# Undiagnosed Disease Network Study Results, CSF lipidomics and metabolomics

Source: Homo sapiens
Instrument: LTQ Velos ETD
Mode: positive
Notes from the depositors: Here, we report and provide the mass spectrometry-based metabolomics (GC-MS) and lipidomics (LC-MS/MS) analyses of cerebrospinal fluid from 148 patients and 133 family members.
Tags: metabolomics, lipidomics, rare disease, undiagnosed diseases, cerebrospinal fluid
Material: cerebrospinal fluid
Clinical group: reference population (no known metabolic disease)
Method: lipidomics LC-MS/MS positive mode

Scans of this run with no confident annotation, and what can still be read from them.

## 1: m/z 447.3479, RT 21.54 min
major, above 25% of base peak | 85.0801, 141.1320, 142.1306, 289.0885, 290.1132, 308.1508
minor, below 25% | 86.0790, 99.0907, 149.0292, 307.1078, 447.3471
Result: Tentative composition C28H47O4+. This scan alone may not settle the call. Some main peaks are unassigned, so the spectrum may be mixed.

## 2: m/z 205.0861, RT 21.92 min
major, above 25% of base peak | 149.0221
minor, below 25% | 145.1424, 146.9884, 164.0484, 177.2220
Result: Ion C12H13O3+, likely [M+H]+ of C12H12O3; structure open.

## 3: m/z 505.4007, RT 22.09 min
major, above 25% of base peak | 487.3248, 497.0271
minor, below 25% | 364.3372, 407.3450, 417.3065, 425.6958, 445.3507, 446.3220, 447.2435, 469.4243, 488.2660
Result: Tentative composition C30H53N2O4+. This scan alone may not settle the call. Some main peaks are unassigned, so the spectrum may be mixed.

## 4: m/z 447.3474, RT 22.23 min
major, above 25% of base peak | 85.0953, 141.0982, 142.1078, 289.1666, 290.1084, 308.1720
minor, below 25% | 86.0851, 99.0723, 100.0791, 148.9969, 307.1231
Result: Tentative composition C28H47O4+. This scan alone may not settle the call. Some main peaks are unassigned, so the spectrum may be mixed.

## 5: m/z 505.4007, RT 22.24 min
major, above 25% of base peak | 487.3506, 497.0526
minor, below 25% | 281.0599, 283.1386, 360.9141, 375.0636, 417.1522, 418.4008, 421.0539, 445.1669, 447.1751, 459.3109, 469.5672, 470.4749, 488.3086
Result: Tentative composition C30H53N2O4+. This scan alone may not settle the call.

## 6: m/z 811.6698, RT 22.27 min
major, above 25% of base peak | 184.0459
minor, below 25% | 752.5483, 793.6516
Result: Tentative composition C47H92N2O6P+. This scan alone may not settle the call. Some main peaks are unassigned, so the spectrum may be mixed.

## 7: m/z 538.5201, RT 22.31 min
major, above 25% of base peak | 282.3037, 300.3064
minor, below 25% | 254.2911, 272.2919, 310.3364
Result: Tentative composition C34H68NO3+. This scan alone may not settle the call. Some main peaks are unassigned, so the spectrum may be mixed.

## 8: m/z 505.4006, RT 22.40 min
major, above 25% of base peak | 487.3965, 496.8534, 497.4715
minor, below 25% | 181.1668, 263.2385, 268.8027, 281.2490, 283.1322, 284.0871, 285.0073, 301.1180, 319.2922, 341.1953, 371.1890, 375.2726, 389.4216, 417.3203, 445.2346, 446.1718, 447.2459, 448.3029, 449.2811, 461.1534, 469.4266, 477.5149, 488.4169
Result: Tentative composition C30H53N2O4+. This scan alone may not settle the call.

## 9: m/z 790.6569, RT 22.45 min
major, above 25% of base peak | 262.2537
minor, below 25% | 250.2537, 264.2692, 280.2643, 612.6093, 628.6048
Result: Tentatively the lipid HexCer 42:3;O2 (C48H89NO8, [M+H-H2O]+).
Peaks: 250.2537 C17H32N+; 262.2537 C18H32N+; 264.2692 C18H34N+; 280.2643 C18H34NO+; 612.6093 C42H78NO+ (C6H10O6 lost); 628.6048 C42H78NO2+ (C6H10O5 lost)

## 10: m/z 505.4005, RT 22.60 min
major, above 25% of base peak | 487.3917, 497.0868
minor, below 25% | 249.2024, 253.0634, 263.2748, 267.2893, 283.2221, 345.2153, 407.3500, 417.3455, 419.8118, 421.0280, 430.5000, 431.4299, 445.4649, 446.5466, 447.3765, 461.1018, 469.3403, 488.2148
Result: Tentative composition C30H53N2O4+. This scan alone may not settle the call.

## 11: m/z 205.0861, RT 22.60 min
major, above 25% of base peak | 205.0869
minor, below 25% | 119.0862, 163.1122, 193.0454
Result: Tentative composition C12H13O3+.

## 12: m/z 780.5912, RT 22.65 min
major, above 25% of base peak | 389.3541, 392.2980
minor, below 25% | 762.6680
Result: Tentative composition C45H83NO7P+. This scan alone may not settle the call.

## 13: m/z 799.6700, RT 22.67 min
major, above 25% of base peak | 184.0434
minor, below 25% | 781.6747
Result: Probably SM 41:2;O2, C46H91N2O6P, as [M+H]+. This scan alone may not settle the call.

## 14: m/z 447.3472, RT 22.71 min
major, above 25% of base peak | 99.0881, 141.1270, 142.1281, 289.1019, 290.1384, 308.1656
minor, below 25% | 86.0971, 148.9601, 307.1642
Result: Tentative composition C28H47O4+. Some main peaks are unassigned, so the spectrum may be mixed.

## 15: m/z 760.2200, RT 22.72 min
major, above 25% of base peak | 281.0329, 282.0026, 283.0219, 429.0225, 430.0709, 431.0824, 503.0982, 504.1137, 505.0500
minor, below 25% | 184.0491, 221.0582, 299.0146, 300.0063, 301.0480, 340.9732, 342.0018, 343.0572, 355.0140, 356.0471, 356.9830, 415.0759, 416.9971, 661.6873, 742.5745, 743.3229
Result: Likely siloxane background ion. This scan alone may not settle the call.
